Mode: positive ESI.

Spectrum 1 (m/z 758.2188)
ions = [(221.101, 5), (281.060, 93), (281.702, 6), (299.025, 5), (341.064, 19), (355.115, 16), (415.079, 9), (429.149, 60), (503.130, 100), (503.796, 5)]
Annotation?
Reads as siloxane background ion. A better scan would help confirm this. RT = 62.7 min

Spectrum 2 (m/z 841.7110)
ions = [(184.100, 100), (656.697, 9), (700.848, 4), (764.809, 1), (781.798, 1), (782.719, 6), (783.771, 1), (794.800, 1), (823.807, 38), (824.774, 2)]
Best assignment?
C49H98N2O6P+; most likely C49H97N2O6P as [M+H]+. No structure assigned. Class: Sphingolipids. A better scan would help confirm this. RT = 63.2 min

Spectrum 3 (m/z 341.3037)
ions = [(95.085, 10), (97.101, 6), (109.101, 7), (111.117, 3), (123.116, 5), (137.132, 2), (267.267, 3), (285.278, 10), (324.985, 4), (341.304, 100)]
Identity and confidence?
Likely the lipid MG 18:0 (C21H42O4, [M+H-H2O]+). RT = 63.0 min

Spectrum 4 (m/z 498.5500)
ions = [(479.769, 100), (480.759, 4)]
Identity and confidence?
Reads as inorganic or metal-containing ion. RT = 63.6 min

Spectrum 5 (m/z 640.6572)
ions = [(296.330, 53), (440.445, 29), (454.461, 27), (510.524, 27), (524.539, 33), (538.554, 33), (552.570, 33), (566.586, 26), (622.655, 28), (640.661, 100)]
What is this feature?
Candidate ion formulas, none certain: C41H86NO3+ (score 0.39, explains 94%). RT = 62.6 min

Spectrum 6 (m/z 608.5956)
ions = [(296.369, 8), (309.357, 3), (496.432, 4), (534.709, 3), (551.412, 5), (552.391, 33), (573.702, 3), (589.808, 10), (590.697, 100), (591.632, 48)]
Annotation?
Reads as inorganic or metal-containing ion. RT = 62.6 min

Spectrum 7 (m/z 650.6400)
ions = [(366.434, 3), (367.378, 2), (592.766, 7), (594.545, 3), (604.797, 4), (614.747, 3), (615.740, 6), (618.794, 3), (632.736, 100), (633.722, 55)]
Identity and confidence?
Reads as inorganic or metal-containing ion. RT = 63.4 min

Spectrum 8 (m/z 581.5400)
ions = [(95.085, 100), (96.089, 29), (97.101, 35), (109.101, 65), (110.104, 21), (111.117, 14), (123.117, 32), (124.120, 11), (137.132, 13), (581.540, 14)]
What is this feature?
Best ion formula, uncertain: C37H71O4+. The selected precursor is its M+2 isotope peak. RT = 63.0 min

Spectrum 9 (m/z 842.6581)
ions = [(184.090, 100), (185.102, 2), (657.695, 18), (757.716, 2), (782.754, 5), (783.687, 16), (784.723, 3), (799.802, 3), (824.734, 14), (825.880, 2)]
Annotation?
Composition C48H93NO8P+; not identified further. A better scan would help confirm this. RT = 62.6 min

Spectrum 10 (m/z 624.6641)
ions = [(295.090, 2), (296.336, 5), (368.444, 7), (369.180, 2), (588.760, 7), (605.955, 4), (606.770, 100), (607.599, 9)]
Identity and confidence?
Composition C41H86NO2+; not identified further. A better scan would help confirm this. RT = 62.5 min

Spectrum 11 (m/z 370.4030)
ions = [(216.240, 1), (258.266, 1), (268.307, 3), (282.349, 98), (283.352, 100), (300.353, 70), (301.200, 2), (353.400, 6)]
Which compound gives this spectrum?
Composition C24H52NO+; not identified further. A better scan would help confirm this. Some main peaks are unassigned, so the spectrum may be mixed. RT = 63.1 min

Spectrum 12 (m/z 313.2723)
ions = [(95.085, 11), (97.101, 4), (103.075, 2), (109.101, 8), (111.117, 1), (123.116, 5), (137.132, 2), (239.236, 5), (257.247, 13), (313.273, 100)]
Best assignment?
Likely the lipid MG 16:0 (C19H38O4, [M+H-H2O]+). RT = 63.0 min

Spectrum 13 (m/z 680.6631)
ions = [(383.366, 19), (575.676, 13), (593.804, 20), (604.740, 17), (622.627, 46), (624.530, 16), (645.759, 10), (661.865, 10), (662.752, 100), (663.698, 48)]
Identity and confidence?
Reads as inorganic or metal-containing ion. RT = 63.4 min

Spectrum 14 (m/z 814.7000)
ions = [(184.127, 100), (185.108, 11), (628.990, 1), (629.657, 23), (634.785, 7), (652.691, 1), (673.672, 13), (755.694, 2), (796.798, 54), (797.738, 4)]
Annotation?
Best ion formula, uncertain: C48H94NO8+. The selected precursor is its M+2 isotope peak. RT = 63.1 min

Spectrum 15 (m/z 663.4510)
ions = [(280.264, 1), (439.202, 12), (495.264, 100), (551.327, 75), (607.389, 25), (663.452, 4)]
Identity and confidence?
Peaks explained: 607.389 C38H56O4P+, 551.327 C34H48O4P+, 495.264 C30H40O4P+, 439.202 C26H32O4P+. [M+H]+ of C42H63O4P; probably Tris(2,4-di-tert-butylphenyl)phosphate, CC(C)(C)c1ccc(OP(=O)(Oc2ccc(C(C)(C)C)cc2C(C)(C)C)Oc2ccc(C(C)(C)C)cc2C(C)(C)C)c(C(C)(C)C)c1 or a near isomer. Class: Organic phosphoric acids and derivatives. RT = 63.4 min.
Candidates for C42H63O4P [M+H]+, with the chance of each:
- Tris(2,4-di-tert-butylphenyl)phosphate, CC(C)(C)c1ccc(OP(=O)(Oc2ccc(C(C)(C)C)cc2C(C)(C)C)Oc2ccc(C(C)(C)C)cc2C(C)(C)C)c(C(C)(C)C)c1 (40%)
- tris(3,5-ditert-butylphenyl) phosphate, CC(C)(C)c1cc(OP(=O)(Oc2cc(C(C)(C)C)cc(C(C)(C)C)c2)Oc2cc(C(C)(C)C)cc(C(C)(C)C)c2)cc(C(C)(C)C)c1 (4%)
- something else (56%)

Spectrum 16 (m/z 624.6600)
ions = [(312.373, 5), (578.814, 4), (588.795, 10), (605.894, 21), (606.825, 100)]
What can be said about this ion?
Reads as inorganic or metal-containing ion. RT = 63.5 min

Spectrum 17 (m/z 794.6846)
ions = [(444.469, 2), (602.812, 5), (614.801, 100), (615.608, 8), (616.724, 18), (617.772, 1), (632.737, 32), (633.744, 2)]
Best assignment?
Composition C48H92NO7+; not identified further. A better scan would help confirm this. Some main peaks are unassigned, so the spectrum may be mixed. RT = 63.0 min

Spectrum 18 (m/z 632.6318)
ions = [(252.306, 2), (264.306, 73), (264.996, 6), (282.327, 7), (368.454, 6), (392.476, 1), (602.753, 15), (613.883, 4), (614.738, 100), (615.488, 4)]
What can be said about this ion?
Composition C42H82NO2+; not identified further. A better scan would help confirm this. Some main peaks are unassigned, so the spectrum may be mixed. RT = 63.1 min

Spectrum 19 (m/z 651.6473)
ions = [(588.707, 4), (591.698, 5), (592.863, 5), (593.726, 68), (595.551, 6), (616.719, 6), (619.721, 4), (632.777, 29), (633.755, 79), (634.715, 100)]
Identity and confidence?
Reads as inorganic or metal-containing ion. RT = 62.5 min

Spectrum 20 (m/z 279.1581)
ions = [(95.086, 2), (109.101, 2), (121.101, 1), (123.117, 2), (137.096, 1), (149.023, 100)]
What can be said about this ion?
[M+H]+ of C16H22O4; a weak lead is Dibutyl phthalate, CCCCOC(=O)c1ccccc1C(=O)OCCCC or something close to it. Class: Benzene and substituted derivatives. RT = 62.9 min.
Candidates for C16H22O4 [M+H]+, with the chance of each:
- Dibutyl phthalate, CCCCOC(=O)c1ccccc1C(=O)OCCCC (52%)
- Diisobutyl phthalate, CC(C)COC(=O)c1ccccc1C(=O)OCC(C)C (7%)
- MEHP, CCCCC(CC)COC(=O)c1ccccc1C(=O)O (5%)
- something else (36%)

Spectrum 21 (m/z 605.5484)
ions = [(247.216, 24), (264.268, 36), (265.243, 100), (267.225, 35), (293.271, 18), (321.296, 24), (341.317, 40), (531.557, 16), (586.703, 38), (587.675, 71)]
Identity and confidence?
Composition C39H73O4+; not identified further. A better scan would help confirm this. RT = 63.1 min

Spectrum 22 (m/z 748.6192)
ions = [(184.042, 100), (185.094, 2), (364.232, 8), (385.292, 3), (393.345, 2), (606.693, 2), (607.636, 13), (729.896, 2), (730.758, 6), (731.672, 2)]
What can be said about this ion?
Best ion formula, uncertain: C42H87NO7P+. A better scan would help confirm this. RT = 63.0 min

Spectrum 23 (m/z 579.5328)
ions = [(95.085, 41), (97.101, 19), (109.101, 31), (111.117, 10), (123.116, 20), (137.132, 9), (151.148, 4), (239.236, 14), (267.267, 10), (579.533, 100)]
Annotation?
Best ion formula, uncertain: C37H71O4+. RT = 62.8 min

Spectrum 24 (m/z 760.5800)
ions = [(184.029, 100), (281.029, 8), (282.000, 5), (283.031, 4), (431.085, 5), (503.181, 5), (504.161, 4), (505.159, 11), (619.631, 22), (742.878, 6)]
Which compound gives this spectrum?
Tentatively the lipid PA 39:2 (C42H79O8P, [M+NH4]+). A better scan would help confirm this. RT = 63.6 min

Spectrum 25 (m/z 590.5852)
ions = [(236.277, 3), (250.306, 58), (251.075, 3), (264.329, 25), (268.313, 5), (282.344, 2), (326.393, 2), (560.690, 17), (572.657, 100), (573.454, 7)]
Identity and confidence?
Best ion formula, uncertain: C39H76NO2+. A better scan would help confirm this. Some main peaks are unassigned, so the spectrum may be mixed. RT = 62.5 min

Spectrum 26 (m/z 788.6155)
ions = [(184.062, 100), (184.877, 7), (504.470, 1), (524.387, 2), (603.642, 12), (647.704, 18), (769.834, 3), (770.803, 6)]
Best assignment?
Best ion formula, uncertain: C44H87NO8P+. A better scan would help confirm this. RT = 63.1 min

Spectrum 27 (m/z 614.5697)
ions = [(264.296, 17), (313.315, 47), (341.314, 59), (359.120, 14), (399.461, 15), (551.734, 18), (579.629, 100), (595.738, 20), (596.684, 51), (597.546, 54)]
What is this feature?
Best ion formula, uncertain: C37H76NO5+. A better scan would help confirm this. RT = 62.8 min

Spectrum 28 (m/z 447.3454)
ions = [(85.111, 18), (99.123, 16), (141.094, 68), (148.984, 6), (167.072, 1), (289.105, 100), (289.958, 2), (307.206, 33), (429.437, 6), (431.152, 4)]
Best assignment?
Best ion formula, uncertain: C28H47O4+. Some main peaks are unassigned, so the spectrum may be mixed. RT = 62.9 min

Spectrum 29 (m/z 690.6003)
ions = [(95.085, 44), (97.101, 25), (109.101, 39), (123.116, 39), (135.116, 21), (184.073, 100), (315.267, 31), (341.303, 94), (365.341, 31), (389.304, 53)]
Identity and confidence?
Fragments with one fitting formula: 123.116 C9H15+, 109.101 C8H13+, 95.085 C7H11+. RT = 62.9 min

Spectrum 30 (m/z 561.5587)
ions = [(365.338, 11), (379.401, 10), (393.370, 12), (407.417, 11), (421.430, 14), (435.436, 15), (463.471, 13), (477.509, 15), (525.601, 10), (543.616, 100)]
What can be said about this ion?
Best ion formula, uncertain: C38H73O2+. A better scan would help confirm this. Some main peaks are unassigned, so the spectrum may be mixed. RT = 62.8 min

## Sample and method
Organism or sample type: Homo sapiens
MS platform: LTQ Orbitrap Velos
Material: primary lung fibroblasts
Method: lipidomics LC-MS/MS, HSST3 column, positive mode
Time: 0 h
Treatment: mock infection (control)
Project: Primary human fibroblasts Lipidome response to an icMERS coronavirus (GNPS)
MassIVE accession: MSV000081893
